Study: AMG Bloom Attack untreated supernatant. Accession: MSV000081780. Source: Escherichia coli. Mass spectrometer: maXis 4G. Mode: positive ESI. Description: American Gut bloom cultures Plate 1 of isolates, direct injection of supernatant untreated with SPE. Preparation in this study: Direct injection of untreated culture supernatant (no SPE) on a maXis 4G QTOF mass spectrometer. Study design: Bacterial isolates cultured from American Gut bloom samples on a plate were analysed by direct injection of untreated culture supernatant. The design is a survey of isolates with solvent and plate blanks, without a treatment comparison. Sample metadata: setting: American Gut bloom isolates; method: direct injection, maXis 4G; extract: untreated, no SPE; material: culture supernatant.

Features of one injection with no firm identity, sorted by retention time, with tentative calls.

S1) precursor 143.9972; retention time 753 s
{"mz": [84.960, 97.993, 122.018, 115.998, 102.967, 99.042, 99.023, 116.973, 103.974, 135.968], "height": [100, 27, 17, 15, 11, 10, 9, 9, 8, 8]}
Likely inorganic or metal-containing ion. A better scan would help confirm this.

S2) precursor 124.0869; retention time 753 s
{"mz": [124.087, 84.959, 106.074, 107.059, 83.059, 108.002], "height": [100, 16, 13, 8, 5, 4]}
Best ion formula, uncertain: C6H10N3+. A better scan would help confirm this.

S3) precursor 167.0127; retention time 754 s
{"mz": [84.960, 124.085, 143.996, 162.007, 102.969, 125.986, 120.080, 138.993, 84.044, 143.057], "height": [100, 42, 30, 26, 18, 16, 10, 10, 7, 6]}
Reads as calcium adduct ion (CaC5H7N2O2+).

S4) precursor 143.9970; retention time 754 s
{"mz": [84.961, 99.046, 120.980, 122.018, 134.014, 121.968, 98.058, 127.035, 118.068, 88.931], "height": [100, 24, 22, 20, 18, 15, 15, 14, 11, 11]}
Likely inorganic or metal-containing ion.

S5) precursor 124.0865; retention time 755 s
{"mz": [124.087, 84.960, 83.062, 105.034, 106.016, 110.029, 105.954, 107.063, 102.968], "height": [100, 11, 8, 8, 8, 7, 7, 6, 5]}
Best ion formula, uncertain: C6H10N3+. A better scan would help confirm this.

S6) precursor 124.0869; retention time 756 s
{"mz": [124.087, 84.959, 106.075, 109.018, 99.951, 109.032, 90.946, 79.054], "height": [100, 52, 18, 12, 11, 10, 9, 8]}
Best ion formula, uncertain: C6H10N3+. A better scan would help confirm this.

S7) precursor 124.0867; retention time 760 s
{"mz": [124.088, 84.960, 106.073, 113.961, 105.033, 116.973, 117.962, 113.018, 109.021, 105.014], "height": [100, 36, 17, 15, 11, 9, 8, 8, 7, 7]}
The ion is C6H10N3+. A better scan would help confirm this.

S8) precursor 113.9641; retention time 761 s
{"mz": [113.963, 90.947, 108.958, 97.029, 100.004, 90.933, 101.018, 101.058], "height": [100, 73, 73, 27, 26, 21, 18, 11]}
Likely inorganic or metal-containing ion.

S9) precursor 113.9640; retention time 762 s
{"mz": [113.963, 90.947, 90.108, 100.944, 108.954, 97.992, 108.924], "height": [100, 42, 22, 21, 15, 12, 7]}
Reads as iron adduct ion (FeC2H4NO+).

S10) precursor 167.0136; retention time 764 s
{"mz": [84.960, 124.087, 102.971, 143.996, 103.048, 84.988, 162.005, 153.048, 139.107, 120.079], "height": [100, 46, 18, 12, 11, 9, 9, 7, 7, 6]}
Reads as calcium adduct ion (CaC5H7N2O2+).

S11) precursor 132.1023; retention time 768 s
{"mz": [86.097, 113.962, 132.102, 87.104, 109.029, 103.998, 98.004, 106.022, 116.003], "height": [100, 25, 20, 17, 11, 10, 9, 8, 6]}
[M+H]+ of C6H13NO2; a weak lead is Leucine, CC(C)CC(N)C(=O)O or something close to it. Likely class: Carboxylic acids and derivatives.
Peak assignments: 86.097 C5H12N+ (CH2O2 lost); 132.102 C6H14NO2+ precursor
Ranked candidates for C6H13NO2 [M+H]+: Leucine, CC(C)CC(N)C(=O)O 0.60; Isoleucine, CCC(C)C(N)C(=O)O 0.07; something else 0.33

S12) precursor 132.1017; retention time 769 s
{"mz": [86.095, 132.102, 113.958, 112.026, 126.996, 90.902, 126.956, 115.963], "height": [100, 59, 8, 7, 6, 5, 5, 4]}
The ion is C6H14NO2+. A better scan would help confirm this.

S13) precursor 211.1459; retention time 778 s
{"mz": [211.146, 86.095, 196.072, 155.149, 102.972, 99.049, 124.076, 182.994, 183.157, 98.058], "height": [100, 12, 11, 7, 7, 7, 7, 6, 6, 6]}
Best ion formula, uncertain: C11H19N2O2+. A better scan would help confirm this.
